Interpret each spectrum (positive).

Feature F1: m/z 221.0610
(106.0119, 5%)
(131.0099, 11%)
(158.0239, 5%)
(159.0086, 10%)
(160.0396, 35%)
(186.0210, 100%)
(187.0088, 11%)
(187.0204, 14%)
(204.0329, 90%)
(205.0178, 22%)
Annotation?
Likely calcium adduct ion: CaC6H16N3OCl+. (p = 0.66). RT = 96 s

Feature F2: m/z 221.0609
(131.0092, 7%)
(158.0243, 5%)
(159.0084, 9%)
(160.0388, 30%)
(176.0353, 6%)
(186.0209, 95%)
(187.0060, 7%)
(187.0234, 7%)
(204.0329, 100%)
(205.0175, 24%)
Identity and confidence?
Likely calcium adduct ion: CaC6H16N3OCl+. (p = 0.66). RT = 99 s

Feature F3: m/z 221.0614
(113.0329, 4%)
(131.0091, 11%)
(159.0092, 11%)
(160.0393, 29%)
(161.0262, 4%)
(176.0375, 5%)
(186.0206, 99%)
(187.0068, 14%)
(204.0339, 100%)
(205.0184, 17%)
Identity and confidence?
Likely calcium adduct ion: CaC6H16N3OCl+. (p = 0.66). RT = 103 s

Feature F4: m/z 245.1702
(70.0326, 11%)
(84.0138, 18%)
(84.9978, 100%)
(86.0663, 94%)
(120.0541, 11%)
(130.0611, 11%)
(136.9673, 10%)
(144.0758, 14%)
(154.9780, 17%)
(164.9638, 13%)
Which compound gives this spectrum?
Unknown. RT = 104 s

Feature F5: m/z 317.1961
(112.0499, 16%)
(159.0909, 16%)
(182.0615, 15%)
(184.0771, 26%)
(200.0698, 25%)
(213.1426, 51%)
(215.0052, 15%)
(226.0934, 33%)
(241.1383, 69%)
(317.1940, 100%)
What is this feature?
Small ions: 159.0909 C10H11N2+, 112.0499 C4H6N3O+. Often a marker: 159.0909 (tryptophan immonium); isomers are possible. RT = 106 s

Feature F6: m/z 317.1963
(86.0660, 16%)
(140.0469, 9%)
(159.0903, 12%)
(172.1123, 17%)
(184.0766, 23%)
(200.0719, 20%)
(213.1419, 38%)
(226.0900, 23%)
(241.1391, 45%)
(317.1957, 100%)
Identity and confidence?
Small ions: 172.1123 C12H14N+. RT = 108 s

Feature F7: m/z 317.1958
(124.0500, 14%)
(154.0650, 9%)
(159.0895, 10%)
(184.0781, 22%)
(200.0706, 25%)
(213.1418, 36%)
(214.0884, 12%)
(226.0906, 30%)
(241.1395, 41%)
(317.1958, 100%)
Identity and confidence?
Small ions: 124.0500 C5H6N3O+. RT = 109 s

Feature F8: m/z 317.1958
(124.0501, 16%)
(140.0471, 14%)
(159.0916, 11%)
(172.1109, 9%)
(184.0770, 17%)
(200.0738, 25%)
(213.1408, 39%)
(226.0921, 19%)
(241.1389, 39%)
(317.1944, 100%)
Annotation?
Small ions: 159.0916 C10H11N2+, 124.0501 C5H6N3O+. Often a marker: 159.0916 (tryptophan immonium); isomers are possible. RT = 111 s

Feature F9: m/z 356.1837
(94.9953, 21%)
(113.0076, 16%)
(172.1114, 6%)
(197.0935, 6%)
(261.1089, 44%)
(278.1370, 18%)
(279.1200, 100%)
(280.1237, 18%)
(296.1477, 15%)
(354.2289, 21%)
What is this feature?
Neutral losses: C6H6 to 278.1370. Small ions: 172.1114 C12H14N+. RT = 118 s

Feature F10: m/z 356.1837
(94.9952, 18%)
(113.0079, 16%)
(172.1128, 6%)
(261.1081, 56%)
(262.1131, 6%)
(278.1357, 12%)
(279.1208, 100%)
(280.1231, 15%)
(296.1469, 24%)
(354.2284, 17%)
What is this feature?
Neutral losses: C6H6 to 278.1357. Small ions: 172.1128 C12H14N+. RT = 119 s

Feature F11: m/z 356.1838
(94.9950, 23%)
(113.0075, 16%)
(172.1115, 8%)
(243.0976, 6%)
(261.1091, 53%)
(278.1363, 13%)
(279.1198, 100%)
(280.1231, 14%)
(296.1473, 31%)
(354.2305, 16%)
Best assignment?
Neutral losses: C6H6 to 278.1363. Small ions: 172.1115 C12H14N+. RT = 121 s

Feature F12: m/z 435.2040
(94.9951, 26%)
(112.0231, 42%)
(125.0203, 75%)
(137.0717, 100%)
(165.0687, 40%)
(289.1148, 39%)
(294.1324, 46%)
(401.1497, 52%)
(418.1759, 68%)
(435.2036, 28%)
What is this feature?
Ranked ion formulas (unconfirmed): C19H32N4NaO4S+ (score 0.13, explains 72%). Neutral losses: NH3 to 418.1759. RT = 128 s

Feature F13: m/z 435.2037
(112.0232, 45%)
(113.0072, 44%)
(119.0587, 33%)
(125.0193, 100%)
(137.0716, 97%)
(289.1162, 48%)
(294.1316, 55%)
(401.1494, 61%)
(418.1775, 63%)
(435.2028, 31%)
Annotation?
Neutral losses: NH3 to 418.1775. RT = 129 s

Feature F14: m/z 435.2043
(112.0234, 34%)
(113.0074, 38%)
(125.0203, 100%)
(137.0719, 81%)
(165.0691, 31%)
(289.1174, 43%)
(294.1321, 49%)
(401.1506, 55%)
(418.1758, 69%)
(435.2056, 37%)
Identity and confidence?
Neutral losses: NH3 to 418.1758. RT = 132 s

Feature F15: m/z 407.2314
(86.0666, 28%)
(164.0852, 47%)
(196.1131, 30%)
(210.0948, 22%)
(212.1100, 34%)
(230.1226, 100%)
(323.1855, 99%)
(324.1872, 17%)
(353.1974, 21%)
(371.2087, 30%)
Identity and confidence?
Neutral losses: 2 H2O to 371.2087, 3 H2O to 353.1974. RT = 134 s

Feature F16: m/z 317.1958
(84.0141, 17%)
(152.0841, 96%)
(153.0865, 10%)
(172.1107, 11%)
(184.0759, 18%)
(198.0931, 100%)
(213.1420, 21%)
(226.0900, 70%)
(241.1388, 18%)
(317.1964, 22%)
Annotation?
Unknown. RT = 135 s

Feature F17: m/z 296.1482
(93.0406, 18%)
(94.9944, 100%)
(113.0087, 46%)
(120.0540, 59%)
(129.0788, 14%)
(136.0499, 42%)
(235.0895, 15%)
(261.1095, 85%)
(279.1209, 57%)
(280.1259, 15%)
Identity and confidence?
Neutral losses: NH3 to 279.1209, H2O + NH3 to 261.1095. RT = 135 s

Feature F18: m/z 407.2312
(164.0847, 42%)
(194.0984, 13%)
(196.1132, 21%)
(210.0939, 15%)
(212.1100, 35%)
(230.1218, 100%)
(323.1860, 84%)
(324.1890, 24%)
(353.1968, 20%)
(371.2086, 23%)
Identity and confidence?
Neutral losses: 2 H2O to 371.2086. RT = 137 s

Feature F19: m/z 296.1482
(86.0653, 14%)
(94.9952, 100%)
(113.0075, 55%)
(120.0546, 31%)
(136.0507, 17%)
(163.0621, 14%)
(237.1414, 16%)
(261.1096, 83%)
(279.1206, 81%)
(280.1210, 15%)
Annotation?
Neutral losses: NH3 to 279.1206, H2O + NH3 to 261.1096. RT = 139 s

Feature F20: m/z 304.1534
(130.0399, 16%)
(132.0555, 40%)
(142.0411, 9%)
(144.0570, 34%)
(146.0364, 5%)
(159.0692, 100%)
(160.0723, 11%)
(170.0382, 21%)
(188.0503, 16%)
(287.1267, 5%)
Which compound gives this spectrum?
Small ions: 132.0555 C7H6N3+, 130.0399 C7H4N3+. RT = 140 s

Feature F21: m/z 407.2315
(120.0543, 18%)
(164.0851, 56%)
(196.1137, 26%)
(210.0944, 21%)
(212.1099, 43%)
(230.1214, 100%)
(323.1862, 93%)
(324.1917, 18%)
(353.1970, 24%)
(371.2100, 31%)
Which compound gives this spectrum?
Neutral losses: 2 H2O to 371.2100. RT = 141 s

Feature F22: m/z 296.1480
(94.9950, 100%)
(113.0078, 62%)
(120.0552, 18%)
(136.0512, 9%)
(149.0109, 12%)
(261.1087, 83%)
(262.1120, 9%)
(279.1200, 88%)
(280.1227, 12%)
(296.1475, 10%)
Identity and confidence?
Neutral losses: NH3 to 279.1200. Small ions: 120.0552 C6H6N3+. RT = 142 s

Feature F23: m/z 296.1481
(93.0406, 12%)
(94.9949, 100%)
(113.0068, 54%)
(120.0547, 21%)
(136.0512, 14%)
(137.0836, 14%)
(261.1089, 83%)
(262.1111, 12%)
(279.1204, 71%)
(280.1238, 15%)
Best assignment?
Neutral losses: NH3 to 279.1204. Small ions: 120.0547 C6H6N3+. RT = 145 s

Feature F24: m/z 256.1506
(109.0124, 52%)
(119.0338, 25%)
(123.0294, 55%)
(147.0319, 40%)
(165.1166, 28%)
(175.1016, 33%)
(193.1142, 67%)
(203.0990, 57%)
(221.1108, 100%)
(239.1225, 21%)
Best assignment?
Neutral losses: NH3 to 239.1225. RT = 146 s

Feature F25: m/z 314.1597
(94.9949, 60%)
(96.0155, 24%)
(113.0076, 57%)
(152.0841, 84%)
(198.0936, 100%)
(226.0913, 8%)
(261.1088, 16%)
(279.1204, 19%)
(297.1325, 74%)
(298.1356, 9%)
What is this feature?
Neutral losses: NH3 to 297.1325. RT = 147 s

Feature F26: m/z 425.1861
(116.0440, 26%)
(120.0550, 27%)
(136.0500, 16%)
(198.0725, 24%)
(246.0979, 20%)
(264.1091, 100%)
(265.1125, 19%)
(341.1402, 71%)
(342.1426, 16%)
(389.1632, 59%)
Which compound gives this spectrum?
Neutral losses: 2 H2O to 389.1632. Small ions: 120.0550 C6H6N3+. RT = 149 s

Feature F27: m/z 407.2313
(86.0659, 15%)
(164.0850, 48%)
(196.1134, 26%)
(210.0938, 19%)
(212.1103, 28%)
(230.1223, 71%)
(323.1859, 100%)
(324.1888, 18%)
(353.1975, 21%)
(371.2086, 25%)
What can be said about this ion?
Neutral losses: 2 H2O to 371.2086, 3 H2O to 353.1975. RT = 150 s

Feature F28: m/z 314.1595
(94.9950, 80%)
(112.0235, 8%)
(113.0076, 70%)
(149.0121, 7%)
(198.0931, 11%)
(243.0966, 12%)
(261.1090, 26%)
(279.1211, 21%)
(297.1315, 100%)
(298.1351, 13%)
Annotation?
Neutral losses: NH3 to 297.1315, H2O + NH3 to 279.1211. RT = 152 s

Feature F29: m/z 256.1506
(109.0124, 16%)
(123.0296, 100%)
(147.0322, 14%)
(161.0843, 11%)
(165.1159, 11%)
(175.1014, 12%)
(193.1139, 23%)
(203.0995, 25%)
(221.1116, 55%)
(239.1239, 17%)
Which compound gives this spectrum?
Neutral losses: NH3 to 239.1239. RT = 153 s

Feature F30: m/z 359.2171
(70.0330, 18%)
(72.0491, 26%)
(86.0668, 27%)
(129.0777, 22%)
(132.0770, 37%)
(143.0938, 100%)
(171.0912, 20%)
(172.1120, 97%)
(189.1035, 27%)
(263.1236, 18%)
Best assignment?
No annotation. RT = 153 s

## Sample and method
Organism: Clitocybe fragrans
MS platform: impact HD
Study design: Wild mushroom fruiting bodies collected at a regional mushroom festival were profiled by untargeted LC-MS/MS to catalogue their metabolites. Samples are many different species with no treatment groups; blanks and QC runs are included.
Setting: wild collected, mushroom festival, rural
Material: mushroom fruiting body tissue
Extract: methanol
Dataset: Mount Pisgah Mushrooms 2019 Samples
